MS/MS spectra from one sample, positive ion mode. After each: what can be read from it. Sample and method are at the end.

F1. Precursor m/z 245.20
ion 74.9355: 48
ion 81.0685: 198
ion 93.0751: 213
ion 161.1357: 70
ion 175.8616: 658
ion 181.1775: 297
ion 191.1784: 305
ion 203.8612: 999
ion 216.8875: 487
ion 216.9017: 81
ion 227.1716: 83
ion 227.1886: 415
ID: Reads as inorganic or metal-containing ion. A better scan would help confirm this. Retention time: 1116 s.

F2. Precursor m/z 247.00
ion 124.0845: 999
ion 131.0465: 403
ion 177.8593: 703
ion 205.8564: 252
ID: Reads as inorganic or metal-containing ion. A better scan would help confirm this. Retention time: 1116 s.

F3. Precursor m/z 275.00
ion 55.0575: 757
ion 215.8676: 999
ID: Reads as inorganic or metal-containing ion. Retention time: 1116 s.

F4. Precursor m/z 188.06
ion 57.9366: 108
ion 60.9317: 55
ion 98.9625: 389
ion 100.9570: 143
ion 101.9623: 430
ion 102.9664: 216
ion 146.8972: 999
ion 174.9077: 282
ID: Reads as inorganic or metal-containing ion. A better scan would help confirm this. Retention time: 1117 s.

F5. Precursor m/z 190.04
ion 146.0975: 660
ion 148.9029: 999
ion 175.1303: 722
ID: Reads as inorganic or metal-containing ion. A better scan would help confirm this. Retention time: 1117 s.

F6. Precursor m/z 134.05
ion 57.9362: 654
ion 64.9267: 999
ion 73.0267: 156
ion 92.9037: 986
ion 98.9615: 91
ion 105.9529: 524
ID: Reads as inorganic or metal-containing ion. Retention time: 1117 s.

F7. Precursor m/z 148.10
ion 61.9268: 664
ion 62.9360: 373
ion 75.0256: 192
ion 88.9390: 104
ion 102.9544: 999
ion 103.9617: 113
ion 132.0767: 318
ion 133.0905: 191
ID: Reads as inorganic or metal-containing ion. Retention time: 1117 s.

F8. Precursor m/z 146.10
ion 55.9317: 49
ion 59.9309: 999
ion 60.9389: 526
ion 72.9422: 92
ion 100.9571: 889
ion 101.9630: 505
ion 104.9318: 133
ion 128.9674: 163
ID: Reads as inorganic or metal-containing ion. Retention time: 1117 s.

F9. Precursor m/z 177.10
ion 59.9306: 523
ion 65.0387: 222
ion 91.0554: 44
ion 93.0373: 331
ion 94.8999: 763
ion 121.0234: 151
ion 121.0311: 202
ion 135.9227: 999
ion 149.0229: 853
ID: Small ions: 65.0387 C5H5+. Retention time: 1118 s.

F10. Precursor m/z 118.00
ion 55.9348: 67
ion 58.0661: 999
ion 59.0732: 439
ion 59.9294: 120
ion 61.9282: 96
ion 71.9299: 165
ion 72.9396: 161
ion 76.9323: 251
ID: Reads as inorganic or metal-containing ion. A better scan would help confirm this. Retention time: 1118 s.

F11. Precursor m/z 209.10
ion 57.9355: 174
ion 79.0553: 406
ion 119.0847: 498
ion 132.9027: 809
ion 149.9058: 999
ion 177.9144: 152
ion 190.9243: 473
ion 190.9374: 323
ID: Reads as inorganic or metal-containing ion. A better scan would help confirm this. Retention time: 1118 s.

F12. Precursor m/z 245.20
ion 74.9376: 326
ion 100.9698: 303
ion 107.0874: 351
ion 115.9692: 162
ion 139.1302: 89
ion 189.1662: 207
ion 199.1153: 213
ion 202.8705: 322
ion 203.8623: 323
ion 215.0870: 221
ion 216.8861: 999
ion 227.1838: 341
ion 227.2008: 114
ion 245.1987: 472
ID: Reads as inorganic or metal-containing ion. A better scan would help confirm this. Retention time: 1118 s.

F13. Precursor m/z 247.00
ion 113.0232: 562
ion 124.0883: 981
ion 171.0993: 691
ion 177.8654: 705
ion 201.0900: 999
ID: Reads as inorganic or metal-containing ion. A better scan would help confirm this. Retention time: 1119 s.

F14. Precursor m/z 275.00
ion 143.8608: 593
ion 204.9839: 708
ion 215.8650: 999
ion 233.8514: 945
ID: Reads as inorganic or metal-containing ion. A better scan would help confirm this. Retention time: 1119 s.

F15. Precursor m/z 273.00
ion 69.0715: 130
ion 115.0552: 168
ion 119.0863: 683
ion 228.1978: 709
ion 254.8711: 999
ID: Reads as inorganic or metal-containing ion. A better scan would help confirm this. Retention time: 1119 s.

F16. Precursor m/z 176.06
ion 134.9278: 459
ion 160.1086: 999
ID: Reads as inorganic or metal-containing ion. A better scan would help confirm this. Retention time: 1119 s.

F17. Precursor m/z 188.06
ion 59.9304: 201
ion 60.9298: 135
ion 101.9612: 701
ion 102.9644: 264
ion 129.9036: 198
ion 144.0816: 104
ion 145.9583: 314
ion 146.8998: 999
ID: Reads as inorganic or metal-containing ion. Retention time: 1119 s.

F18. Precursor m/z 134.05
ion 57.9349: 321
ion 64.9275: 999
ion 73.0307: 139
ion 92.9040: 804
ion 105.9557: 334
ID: Reads as inorganic or metal-containing ion. Retention time: 1120 s.

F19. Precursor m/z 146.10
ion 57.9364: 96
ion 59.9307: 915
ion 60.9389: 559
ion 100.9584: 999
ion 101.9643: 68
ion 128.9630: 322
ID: Reads as inorganic or metal-containing ion. Retention time: 1120 s.

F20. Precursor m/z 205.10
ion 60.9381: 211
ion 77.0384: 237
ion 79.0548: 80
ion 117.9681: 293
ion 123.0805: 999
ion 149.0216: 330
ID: Small ions: 77.0384 C6H5+. Retention time: 1120 s.

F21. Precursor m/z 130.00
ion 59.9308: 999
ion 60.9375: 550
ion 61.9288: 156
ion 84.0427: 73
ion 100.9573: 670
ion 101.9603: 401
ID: Reads as inorganic or metal-containing ion. Retention time: 1121 s.

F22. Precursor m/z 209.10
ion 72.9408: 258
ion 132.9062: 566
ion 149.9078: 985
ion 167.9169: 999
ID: Reads as inorganic or metal-containing ion. A better scan would help confirm this. Retention time: 1121 s.

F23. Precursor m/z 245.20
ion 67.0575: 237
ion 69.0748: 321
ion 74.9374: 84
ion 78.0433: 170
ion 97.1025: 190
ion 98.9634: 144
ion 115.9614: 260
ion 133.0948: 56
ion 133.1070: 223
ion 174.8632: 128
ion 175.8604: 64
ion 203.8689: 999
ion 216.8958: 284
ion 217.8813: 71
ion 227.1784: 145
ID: Reads as inorganic or metal-containing ion. A better scan would help confirm this. Retention time: 1121 s.

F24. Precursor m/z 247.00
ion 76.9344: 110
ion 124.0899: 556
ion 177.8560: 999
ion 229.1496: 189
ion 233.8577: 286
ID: Reads as inorganic or metal-containing ion. A better scan would help confirm this. Retention time: 1121 s.

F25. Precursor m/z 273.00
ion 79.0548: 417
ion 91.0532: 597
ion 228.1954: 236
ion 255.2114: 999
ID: Reads as inorganic or metal-containing ion. A better scan would help confirm this. Retention time: 1121 s.

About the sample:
Organism or sample type: Mus musculus
Instrument: ABI Sciex 5600 TripleTOF
Preparation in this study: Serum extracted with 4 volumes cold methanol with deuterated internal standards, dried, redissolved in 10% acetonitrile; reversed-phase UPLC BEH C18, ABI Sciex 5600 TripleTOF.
Treatment: none (chow diet)
Material: serum
Genotype: Ahr heterozygous (Ahr+/-)
This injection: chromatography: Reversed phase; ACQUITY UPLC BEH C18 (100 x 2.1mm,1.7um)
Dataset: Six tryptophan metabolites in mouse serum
